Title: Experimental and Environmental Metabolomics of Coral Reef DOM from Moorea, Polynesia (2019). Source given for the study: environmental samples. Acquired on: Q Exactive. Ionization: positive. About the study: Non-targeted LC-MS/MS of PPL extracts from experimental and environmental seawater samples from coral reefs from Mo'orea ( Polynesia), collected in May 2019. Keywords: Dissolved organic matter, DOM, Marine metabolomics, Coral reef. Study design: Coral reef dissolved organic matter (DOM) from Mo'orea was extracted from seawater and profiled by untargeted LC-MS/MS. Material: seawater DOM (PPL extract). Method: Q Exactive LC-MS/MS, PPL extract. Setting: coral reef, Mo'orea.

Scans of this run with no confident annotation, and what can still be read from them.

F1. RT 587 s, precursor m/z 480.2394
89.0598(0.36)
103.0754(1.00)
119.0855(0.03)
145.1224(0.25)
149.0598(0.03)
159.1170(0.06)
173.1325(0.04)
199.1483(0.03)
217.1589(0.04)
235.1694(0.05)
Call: Low-mass fragments fit 159.1170 C12H15+, 145.1224 C8H17O2+, 103.0754 C5H11O2+, 89.0598 C4H9O2+. Often a marker: 89.0598 (polyethylene glycol unit); isomers are possible. Ranked ion formulas (unconfirmed): C28H34NO6+ (100% of fragment height). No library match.

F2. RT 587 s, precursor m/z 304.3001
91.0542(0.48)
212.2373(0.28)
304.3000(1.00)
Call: Benzododecinium, CCCCCCCCCCCC[N+](C)(C)Cc1ccccc1 or a close isomer (C21H38N, [M]+). Likely class: Benzene and substituted derivatives.
Assigned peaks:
- 304.3000 precursor
- 212.2373 C14H30N+ (C7H8 lost)
- 91.0542 C7H7+
Ranked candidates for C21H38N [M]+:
- 0.97 Benzododecinium, CCCCCCCCCCCC[N+](C)(C)Cc1ccccc1
- 0.03 other

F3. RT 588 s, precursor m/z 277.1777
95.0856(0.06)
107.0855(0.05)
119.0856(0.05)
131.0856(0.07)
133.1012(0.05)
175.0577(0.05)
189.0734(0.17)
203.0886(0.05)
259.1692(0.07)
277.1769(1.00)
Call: Composition C15H26NaO3+; not identified further. Another ion of the same compound would help confirm this.
Assigned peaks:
- 277.1769 precursor
- 133.1012 C10H13+
- 131.0856 C10H11+
- 119.0856 C9H11+
- 107.0855 C8H11+
- 95.0856 C7H11+

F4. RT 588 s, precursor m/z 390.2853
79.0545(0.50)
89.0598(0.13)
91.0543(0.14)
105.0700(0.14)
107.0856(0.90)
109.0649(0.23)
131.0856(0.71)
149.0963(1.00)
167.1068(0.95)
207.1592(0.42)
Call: Ion C20H40NO6+, likely [M+NH4]+ of C20H36O6; structure open.
Assigned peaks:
- 207.1592 C10H23O4+
- 167.1068 C10H15O2+
- 149.0963 C10H13O+
- 131.0856 C10H11+
- 109.0649 C7H9O+
- 107.0856 C8H11+
- 105.0700 C8H9+
- 91.0543 C7H7+
- 89.0598 C4H9O2+
- 79.0545 C6H7+

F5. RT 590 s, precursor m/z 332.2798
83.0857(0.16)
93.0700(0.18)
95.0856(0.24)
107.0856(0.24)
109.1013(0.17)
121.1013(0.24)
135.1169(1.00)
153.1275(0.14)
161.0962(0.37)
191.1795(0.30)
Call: Ion C18H38NO4+, likely [M+NH4]+ of C18H34O4; structure open.
Assigned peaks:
- 161.0962 C11H13O+
- 153.1275 C10H17O+
- 135.1169 C10H15+
- 109.1013 C8H13+
- 107.0856 C8H11+
- 95.0856 C7H11+
- 93.0700 C7H9+
- 83.0857 C6H11+
Ranked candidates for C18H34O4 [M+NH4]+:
- 0.29 CC(C)CC(C)(C#CC(C)(CC(C)C)OCCO)OCCO
- 0.71 other

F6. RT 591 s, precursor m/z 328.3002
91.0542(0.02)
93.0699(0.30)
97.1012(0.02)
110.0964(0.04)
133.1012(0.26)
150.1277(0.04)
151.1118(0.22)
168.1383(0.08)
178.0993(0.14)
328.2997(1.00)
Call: Best ion formula, uncertain: C23H38N+. Another ion of the same compound would help confirm this.
Assigned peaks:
- 328.2997 precursor
- 150.1277 C10H16N+
- 133.1012 C10H13+
- 110.0964 C7H12N+
- 97.1012 C7H13+
- 93.0699 C7H9+
- 91.0542 C7H7+

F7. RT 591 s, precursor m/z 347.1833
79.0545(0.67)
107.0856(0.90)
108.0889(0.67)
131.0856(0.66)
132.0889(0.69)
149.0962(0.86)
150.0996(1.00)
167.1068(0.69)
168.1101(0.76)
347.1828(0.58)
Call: Low-mass fragments fit 167.1068 C10H15O2+, 149.0962 C10H13O+, 131.0856 C10H11+, 107.0856 C8H11+, 79.0545 C6H7+. No formula scored well. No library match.

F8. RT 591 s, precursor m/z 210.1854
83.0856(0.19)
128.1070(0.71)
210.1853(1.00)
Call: Ion C13H24NO+, likely [M+H]+ of C13H23NO; structure open.
Assigned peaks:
- 210.1853 precursor
- 128.1070 C7H14NO+ (C6H10 lost)
- 83.0856 C6H11+
Ranked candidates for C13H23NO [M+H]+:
- 0.40 N,N-dicyclohexylformamide, O=CN(C1CCCCC1)C1CCCCC1
- 0.07 N-cyclohexylcyclohexanecarboxamide, O=C(NC1CCCCC1)C1CCCCC1
- 0.53 other

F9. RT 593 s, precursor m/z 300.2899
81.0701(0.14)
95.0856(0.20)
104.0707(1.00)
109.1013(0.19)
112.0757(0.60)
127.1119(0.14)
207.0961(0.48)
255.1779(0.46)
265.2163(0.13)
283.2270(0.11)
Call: Low-mass fragments fit 127.1119 C8H15O+, 104.0707 C4H10NO2+, 95.0856 C7H11+, 81.0701 C6H9+. No formula scored well. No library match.

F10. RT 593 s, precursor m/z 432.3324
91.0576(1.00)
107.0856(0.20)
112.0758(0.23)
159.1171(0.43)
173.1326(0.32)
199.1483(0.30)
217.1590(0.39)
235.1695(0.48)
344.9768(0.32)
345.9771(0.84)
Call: Low-mass fragments fit 173.1326 C13H17+, 159.1171 C12H15+, 112.0758 C6H10NO+, 107.0856 C8H11+. No formula scored well. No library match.

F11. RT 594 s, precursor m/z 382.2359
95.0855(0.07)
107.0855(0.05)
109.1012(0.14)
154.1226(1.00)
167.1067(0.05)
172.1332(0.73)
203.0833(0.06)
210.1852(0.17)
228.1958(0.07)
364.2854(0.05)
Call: Low-mass fragments fit 172.1332 C9H18NO2+, 167.1067 C10H15O2+, 154.1226 C9H16NO+, 109.1012 C8H13+, 95.0855 C7H11+. No formula scored well. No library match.

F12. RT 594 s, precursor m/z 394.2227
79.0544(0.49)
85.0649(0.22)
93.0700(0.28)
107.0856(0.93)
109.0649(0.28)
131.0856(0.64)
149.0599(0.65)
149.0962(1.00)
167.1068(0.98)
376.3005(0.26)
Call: Best ion formula, uncertain: C21H32NO6+.
Assigned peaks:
- 167.1068 C10H15O2+
- 149.0962 C10H13O+
- 149.0599 C9H9O2+
- 131.0856 C10H11+
- 109.0649 C7H9O+
- 107.0856 C8H11+
- 93.0700 C7H9+
- 85.0649 C5H9O+
- 79.0544 C6H7+

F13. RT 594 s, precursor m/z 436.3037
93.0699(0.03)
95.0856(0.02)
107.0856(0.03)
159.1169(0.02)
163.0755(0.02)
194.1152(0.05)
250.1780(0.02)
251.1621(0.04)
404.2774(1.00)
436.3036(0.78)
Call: Best ion formula, uncertain: C23H43NNaO5+.
Assigned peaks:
- 436.3036 precursor
- 404.2774 C22H39NNaO4+ (CH4O lost)
- 194.1152 C9H17NNaO2+

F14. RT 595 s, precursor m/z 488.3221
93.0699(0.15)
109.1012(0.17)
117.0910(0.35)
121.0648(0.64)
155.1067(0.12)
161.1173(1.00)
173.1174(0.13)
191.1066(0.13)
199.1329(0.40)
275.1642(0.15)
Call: Ion C25H46NO8+, likely [M+NH4]+ of C25H42O8; structure open. This scan alone may not settle the call.
Assigned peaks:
- 199.1329 C11H19O3+
- 191.1066 C12H15O2+
- 173.1174 C9H17O3+
- 161.1173 C8H17O3+
- 155.1067 C9H15O2+
- 121.0648 C8H9O+
- 117.0910 C6H13O2+
- 109.1012 C8H13+
- 93.0699 C7H9+

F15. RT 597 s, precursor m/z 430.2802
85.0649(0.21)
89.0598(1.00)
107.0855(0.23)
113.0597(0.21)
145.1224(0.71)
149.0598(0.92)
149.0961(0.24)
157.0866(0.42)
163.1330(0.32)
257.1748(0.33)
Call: Ion C22H40NO7+, likely [M+NH4]+ of C22H36O7; structure open.
Assigned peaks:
- 257.1748 C14H25O4+
- 163.1330 C8H19O3+
- 157.0866 C8H13O3+
- 149.0961 C10H13O+
- 149.0598 C9H9O2+
- 145.1224 C8H17O2+
- 113.0597 C6H9O2+
- 107.0855 C8H11+
- 89.0598 C4H9O2+
- 85.0649 C5H9O+
